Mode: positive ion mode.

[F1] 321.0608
big peaks [>50%]: [153.019 [C7H5O4+ (loss of C8H8O4)]]
mid-size peaks [10-50%]: [139.038 [C7H7O3+ (loss of C8H6O5)] / 143.033 [C6H7O4+ (loss of C9H6O4)] / 195.027]
small peaks [<10%]: [154.015 / 163.034 / 177.019 [C9H5O4+ (loss of C6H8O4)] / 219.027]
Assignment: [M+H]+ of C15H12O8; a weak lead is Dihydromyricetin, O=C1c2c(O)cc(O)cc2OC(c2cc(O)c(O)c(O)c2)C1O or something close to it. Confidence 0.58. It comes off at 1.8 min.
Chance of each structure for C15H12O8 [M+H]+: Dihydromyricetin, O=C1c2c(O)cc(O)cc2OC(c2cc(O)c(O)c(O)c2)C1O 0.30 | O=C(CC(=O)c1c(O)cc(O)cc1O)c1cc(O)c(O)c(O)c1 (in silico) 0.10 | O=C1c2c(O)cc(O)cc2OC(c2c(O)cc(O)cc2O)C1O 0.05 | other 0.55

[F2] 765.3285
big peaks [>50%]: [167.070 [C9H11O3+]]
mid-size peaks [10-50%]: [168.073 / 211.096 [C11H15O4+]]
small peaks [<10%]: [167.026 / 193.084 / 212.095 / 223.095]
Assignment: Best ion formula, uncertain: C38H53O16+. Confidence 0.67. It comes off at 5.0 min.

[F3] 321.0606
big peaks [>50%]: [137.023 [C7H5O3+ (loss of C8H8O5)] / 155.034 [C7H7O4+ (loss of C8H6O4)]]
mid-size peaks [10-50%]: [93.034 / 111.044 [C6H7O2+] / 139.040 [C7H7O3+ (loss of C8H6O5)] / 167.033 [C8H7O4+ (loss of C7H6O4)] / 319.044]
small peaks [<10%]: [138.029 / 151.036 / 153.018 [C7H5O4+ (loss of C8H8O4)] / 156.036 / 245.043 / 273.038 / 301.034]
Assignment: C15H13O8+; most likely C15H12O8 as [M+H]+. No structure assigned. Confidence 0.86. It comes off at 3.5 min.

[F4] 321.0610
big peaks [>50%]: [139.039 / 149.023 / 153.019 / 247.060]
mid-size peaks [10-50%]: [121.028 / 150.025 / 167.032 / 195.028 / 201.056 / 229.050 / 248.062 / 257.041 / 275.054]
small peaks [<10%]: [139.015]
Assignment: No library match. No confident formula. Precursor loses C2H2O3 to 247.060. By mass alone: 139.039 C7H7O3+. It comes off at 2.9 min.

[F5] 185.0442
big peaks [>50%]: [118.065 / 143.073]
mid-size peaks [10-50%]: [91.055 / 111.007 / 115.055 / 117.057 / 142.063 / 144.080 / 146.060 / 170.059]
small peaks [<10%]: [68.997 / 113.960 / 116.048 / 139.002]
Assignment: Best ion formula, uncertain: C8H9O5+. The call may need more than this one scan. Much of the strong signal is not assigned to this ion. It comes off at 1.0 min.

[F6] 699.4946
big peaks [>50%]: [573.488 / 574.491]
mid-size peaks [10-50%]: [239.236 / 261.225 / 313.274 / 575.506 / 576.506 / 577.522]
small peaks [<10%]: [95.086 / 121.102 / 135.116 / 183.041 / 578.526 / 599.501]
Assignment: Composition C39H72O8P+; not identified further. A better scan would help confirm this. It comes off at 10.5 min.

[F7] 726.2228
big peaks [>50%]: [163.039 [C9H7O3+] / 377.085]
mid-size peaks [10-50%]: [164.042 / 355.102 [C16H19O9+] / 374.075]
small peaks [<10%]: [215.052 / 356.108 / 359.072 / 376.100 / 378.086 / 411.062 / 429.072 / 551.122 / 585.110 [C24H25O17+ (loss of C8H15NO)]]
Assignment: [2M+NH4]+ of C16H18O9; a weak lead is Chlorogenic Acid, O=C(C=Cc1ccc(O)c(O)c1)OC1CC(O)(C(=O)O)CC(O)C1O or something close to it. Another ion of the same compound would help confirm this. Confidence 0.53. It comes off at 2.3 min.

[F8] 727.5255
big peaks [>50%]: [148.997 / 599.504 [C39H67O4+ (loss of C2H9O4P)] / 601.518 [C39H69O4+ (loss of C2H7O4P)] / 603.533 [C39H71O4+ (loss of C2H5O4P)]]
mid-size peaks [10-50%]: [95.086 / 183.039 / 265.251 / 337.270 / 598.489 / 600.507 / 602.521 / 604.539 / 724.491 / 725.513]
Assignment: [M+H]+ of C41H75O8P; a weak lead is CCCCCC=CCC=CCCCCCCCC(=O)OC(COC(=O)CCCCCCCC=CCCCCCCCC)COP(=O)(O)OCC or something close to it. Confidence 0.58. It comes off at 10.9 min.
Chance of each structure for C41H75O8P [M+H]+: CCCCCC=CCC=CCCCCCCCC(=O)OC(COC(=O)CCCCCCCC=CCCCCCCCC)COP(=O)(O)OCC 0.58 | CCCCCC=CCC=CCCCCCCCCCC(=O)OC(COC(=O)CCCCCCCC=CCCCCCC)COP(=O)(O)OCC 0.04 | other 0.38

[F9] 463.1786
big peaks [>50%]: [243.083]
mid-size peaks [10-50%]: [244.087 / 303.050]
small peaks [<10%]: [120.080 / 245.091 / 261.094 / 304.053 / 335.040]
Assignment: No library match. No confident formula. It comes off at 0.6 min.

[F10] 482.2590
big peaks [>50%]: [153.127 [C10H17O+]]
mid-size peaks [10-50%]: [135.116 [C10H15+] / 153.056 [C8H9O3+] / 154.130 / 163.039 [C9H7O3+] / 317.065]
small peaks [<10%]: [81.070 [C6H9+] / 85.029 / 107.085 [C8H11+] / 127.039 [C6H7O3+] / 133.051 / 303.047 / 335.095 / 389.152]
Assignment: Best ion formula, uncertain: C21H40NO11+. Another ion of the same compound would help confirm this. Confidence 0.67. It comes off at 3.9 min.

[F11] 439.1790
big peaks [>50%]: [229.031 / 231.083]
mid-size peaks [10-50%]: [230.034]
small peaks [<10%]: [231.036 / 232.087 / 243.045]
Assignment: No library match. Formula candidates: C23H27N4O3S+ (score 0.11, explains 94%). It comes off at 0.5 min.

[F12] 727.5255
big peaks [>50%]: [599.500 [C39H67O4+ (loss of C2H9O4P)] / 601.519 [C39H69O4+ (loss of C2H7O4P)] / 602.523 / 603.533 [C39H71O4+ (loss of C2H5O4P)]]
mid-size peaks [10-50%]: [109.101 [C8H13+] / 148.997 / 183.042 [C5H12O5P+] / 263.236 [C18H31O+] / 265.251 / 339.290 [C21H39O3+] / 598.484 / 600.508 / 604.531 / 725.505]
Assignment: [M+H]+ of C41H75O8P; a weak lead is CCCCCC=CCC=CCCCCCCCC(=O)OC(COC(=O)CCCCCCCC=CCCCCCCCC)COP(=O)(O)OCC or something close to it. Confidence 0.59. It comes off at 10.2 min.
Chance of each structure for C41H75O8P [M+H]+: CCCCCC=CCC=CCCCCCCCC(=O)OC(COC(=O)CCCCCCCC=CCCCCCCCC)COP(=O)(O)OCC 0.59 | CCCCCC=CCC=CCCCCCCCCCC(=O)OC(COC(=O)CCCCCCCC=CCCCCCC)COP(=O)(O)OCC 0.04 | other 0.37

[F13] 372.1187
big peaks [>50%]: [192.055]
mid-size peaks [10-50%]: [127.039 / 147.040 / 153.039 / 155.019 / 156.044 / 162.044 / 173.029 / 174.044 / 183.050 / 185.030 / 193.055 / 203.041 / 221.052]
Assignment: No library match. No confident formula. Precursor loses C6H12O6 to 192.055. By mass alone: 127.039 C6H7O3+. It comes off at 0.3 min.

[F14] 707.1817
big peaks [>50%]: [323.055 [C18H11O6+]]
mid-size peaks [10-50%]: [295.062 / 324.056]
small peaks [<10%]: [137.023 / 163.038 / 211.096 / 296.064 / 322.998 / 325.062 / 389.217]
Assignment: Best ion formula, uncertain: C32H35O18+. Confidence 0.80. It comes off at 3.5 min.

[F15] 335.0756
big peaks [>50%]: [163.039 [C9H7O3+ (loss of C7H8O5)]]
mid-size peaks [10-50%]: [135.044 [C8H7O2+] / 145.028 [C9H5O2+ (loss of C7H10O6)]]
small peaks [<10%]: [117.031 / 139.038 / 164.041 / 167.034 [C8H7O4+ (loss of C8H8O4)]]
Assignment: Best ion formula, uncertain: C16H15O8+. Confidence 0.59. It comes off at 3.3 min.

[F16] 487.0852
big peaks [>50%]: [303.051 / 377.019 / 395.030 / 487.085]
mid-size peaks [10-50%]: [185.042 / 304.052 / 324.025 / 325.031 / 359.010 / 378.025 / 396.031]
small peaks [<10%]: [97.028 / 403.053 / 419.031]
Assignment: Hyperoside, O=c1c(OC2OC(CO)C(O)C(O)C2O)c(-c2ccc(O)c(O)c2)oc2cc(O)cc(O)c12 or a close isomer (C21H20O12, [M+Na]+). It comes off at 3.8 min.

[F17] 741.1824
big peaks [>50%]: [163.039 [C9H7O3+] / 179.034 [C9H7O4+] / 289.070 [C15H13O6+ (*c1c(O)cc(O)c2c1OC(c1ccc(O)c(O)c1)C(O)C2)] / 451.104 [C24H19O9+]]
mid-size peaks [10-50%]: [139.037 / 247.060 [C13H11O5+] / 290.075 / 341.064 [C18H13O7+] / 391.078 / 409.093 [C22H17O8+] / 433.090 [C24H17O8+] / 437.088 [C23H17O9+] / 449.088 [C24H17O9+] / 571.122 [C31H23O11+ (loss of C8H10O4)]]
Assignment: Likely cinchonain IIa, O=C1CC(c2ccc(O)c(O)c2)c2c(cc(O)c3c2OC(c2ccc(O)c(O)c2)C(O)C3c2c(O)cc(O)c3c2OC(c2ccc(O)c(O)c2)C(O)C3)O1 (C39H32O15, [M+H]+). Likely class: Flavonoids. Confidence 0.74. It comes off at 3.5 min.
Chance of each structure for C39H32O15 [M+H]+: cinchonain IIa, O=C1CC(c2ccc(O)c(O)c2)c2c(cc(O)c3c2OC(c2ccc(O)c(O)c2)C(O)C3c2c(O)cc(O)c3c2OC(c2ccc(O)c(O)c2)C(O)C3)O1 0.74 | other 0.26

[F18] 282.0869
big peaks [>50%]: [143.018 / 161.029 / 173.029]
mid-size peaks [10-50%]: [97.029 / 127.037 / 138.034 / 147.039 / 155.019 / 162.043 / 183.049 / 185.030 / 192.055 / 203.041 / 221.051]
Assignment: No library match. No confident formula. By mass alone: 97.029 C5H5O2+. It comes off at 0.2 min.

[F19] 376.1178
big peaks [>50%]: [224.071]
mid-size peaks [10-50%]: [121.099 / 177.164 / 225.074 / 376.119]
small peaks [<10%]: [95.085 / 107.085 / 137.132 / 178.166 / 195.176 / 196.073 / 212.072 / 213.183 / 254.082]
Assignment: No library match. No confident formula. By mass alone: 137.132 C10H17+, 107.085 C8H11+. It comes off at 3.9 min.

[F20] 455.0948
big peaks [>50%]: [191.034 [C10H7O4+]]
mid-size peaks [10-50%]: [137.023 [C7H5O3+] / 165.055 [C9H9O3+] / 259.060 [C14H11O5+ (loss of C7H9NaO5)] / 301.072 [C16H13O6+ (loss of C5H7NaO4)] / 343.080]
small peaks [<10%]: [123.045 / 147.042 [C7H8NaO2+] / 163.038 [C9H7O3+] / 192.039 / 221.039 / 233.044 [C12H9O5+] / 302.073 / 411.114]
Assignment: Best ion formula, uncertain: C21H20NaO10+. Confidence 0.79. It comes off at 4.3 min.

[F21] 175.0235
big peaks [>50%]: [68.999 / 111.008 [C5H3O3+ (loss of CH2O2 + H2O)]]
mid-size peaks [10-50%]: [87.007 [C3H3O3+ (loss of C3H4O3)] / 139.002]
small peaks [<10%]: [70.003 / 84.045 / 115.004 / 129.017]
Assignment: Composition C6H7O6+; not identified further. Likely class: Carboxylic acids and derivatives. Confidence 1.00. It comes off at 0.4 min.
Chance of each structure: Citric acid, O=C(O)CC(O)(CC(=O)O)C(=O)O as [M+H-H2O]+ 0.30 | Aconitic acid, O=C(O)C=C(CC(=O)O)C(=O)O as [M+H]+ 0.11 | 3,4-dihydroxyhexa-2,4-dienedioic acid, O=C(O)C=C(O)C(O)=CC(=O)O as [M+H]+ 0.05 | other 0.54

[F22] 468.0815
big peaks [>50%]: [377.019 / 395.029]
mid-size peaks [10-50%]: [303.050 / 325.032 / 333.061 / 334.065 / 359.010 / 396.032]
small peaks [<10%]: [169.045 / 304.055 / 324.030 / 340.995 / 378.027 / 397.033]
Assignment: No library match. No confident formula. Precursor loses C3H9NO2 to 377.019. It comes off at 4.0 min.

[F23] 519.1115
big peaks [>50%]: [339.048 [C16H12NaO7+ (loss of C6H12O6)]]
mid-size peaks [10-50%]: [340.056 [C16H13NaO7+•] / 357.057 [C16H14NaO8+ (loss of C6H10O5)] / 501.102 [C22H22NaO12+ (loss of H2O)] / 519.113 [precursor]]
small peaks [<10%]: [163.038 [C9H7O3+] / 317.062 [C14H14NaO7+] / 337.106 [C20H17O5+ (loss of C2H7NaO8)] / 358.059 / 502.110 / 517.219]
Assignment: C22H24NaO13+; most likely C22H24O13 as [M+Na]+. No structure assigned. Confidence 0.75. It comes off at 3.1 min.

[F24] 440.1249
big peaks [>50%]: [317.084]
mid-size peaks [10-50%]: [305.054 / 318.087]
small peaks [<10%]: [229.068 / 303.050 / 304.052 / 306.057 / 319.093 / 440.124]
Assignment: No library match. Formula candidates: C20H23N3NaO5S+ (score 0.34, explains 100%). It comes off at 2.8 min.

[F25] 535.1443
big peaks [>50%]: [331.081 [C17H15O7+]]
mid-size peaks [10-50%]: [332.082 / 533.201]
small peaks [<10%]: [147.047 / 333.085]
Assignment: Best ion formula, uncertain: C25H27O13+. Confidence 0.88. It comes off at 3.9 min.

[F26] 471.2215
big peaks [>50%]: [471.221 [precursor]]
mid-size peaks [10-50%]: [333.078 [C11H18NaO10+ (loss of C10H18)] / 335.096]
small peaks [<10%]: [336.096 / 339.172 / 469.202]
Assignment: C21H36NaO10+; most likely C21H36O10 as [M+Na]+. No structure assigned. Confidence 0.70. It comes off at 4.6 min.
Chance of each structure for C21H36O10 [M+Na]+: C=CC(C)(CCC=C(C)C)OC1OC(COC2OC(CO)C(O)C2O)C(O)C(O)C1O 0.40 | Linalyl beta-vicianoside, C=CC(C)(CCC=C(C)C)OC1OC(COC2OCC(O)C(O)C2O)C(O)C(O)C1O 0.05 | other 0.55

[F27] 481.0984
big peaks [>50%]: [319.044 [C15H11O8+ (loss of C6H10O5)]]
mid-size peaks [10-50%]: [317.066 [C16H13O7+ (loss of C5H8O6)] / 320.047]
small peaks [<10%]: [181.049 / 321.049]
Assignment: [M+H]+ of C21H20O13; a weak lead is myricetin 4'-O-glucopyranoside, O=c1c(O)c(-c2cc(O)c(OC3OC(CO)C(O)C(O)C3O)c(O)c2)oc2cc(O)cc(O)c12 or something close to it. Likely class: Flavonoids. Confidence 0.51. It comes off at 3.6 min.

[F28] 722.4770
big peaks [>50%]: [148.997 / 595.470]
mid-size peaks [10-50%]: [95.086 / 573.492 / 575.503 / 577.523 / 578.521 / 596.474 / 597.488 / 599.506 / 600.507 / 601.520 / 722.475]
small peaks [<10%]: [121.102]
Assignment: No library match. No confident formula. It comes off at 9.8 min.

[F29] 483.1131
big peaks [>50%]: [153.018 [C7H5O4+]]
mid-size peaks [10-50%]: [154.021 / 195.029 [C9H7O5+] / 321.061 [C15H13O8+ (loss of C6H10O5)]]
small peaks [<10%]: [127.037 / 139.039 [C7H7O3+] / 167.034 [C8H7O4+] / 177.017 / 193.049 / 196.031 / 219.028 [C11H7O5+] / 303.052 / 304.054 / 322.064]
Assignment: [M+H]+ of C21H22O13; a weak lead is O=C1c2c(O)cc(O)cc2OC(c2cc(O)c(O)c(OC3OC(CO)C(O)C(O)C3O)c2)C1O or something close to it. Likely class: Flavonoids. Confidence 0.50. It comes off at 1.9 min.

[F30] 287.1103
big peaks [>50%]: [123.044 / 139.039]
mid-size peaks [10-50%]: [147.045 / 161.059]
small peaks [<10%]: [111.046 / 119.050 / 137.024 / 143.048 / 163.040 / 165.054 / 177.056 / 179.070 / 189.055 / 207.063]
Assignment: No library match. Formula candidates: C11H20NaO7+ (score 0.40, explains 71%). By mass alone: 123.044 C7H7O2+. It comes off at 1.8 min.

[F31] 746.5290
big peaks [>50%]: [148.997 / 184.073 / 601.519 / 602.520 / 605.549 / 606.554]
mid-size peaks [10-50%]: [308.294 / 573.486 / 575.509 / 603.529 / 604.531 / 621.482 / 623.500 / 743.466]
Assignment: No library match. No confident formula. It comes off at 10.0 min.

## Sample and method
Source given for the study: food metagenome
MS platform: maXis
Extract: ethanol
Setting: food
Material: Garden Blueberry
Method: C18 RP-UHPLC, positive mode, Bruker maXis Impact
Food type: Blueberries_raw
Project: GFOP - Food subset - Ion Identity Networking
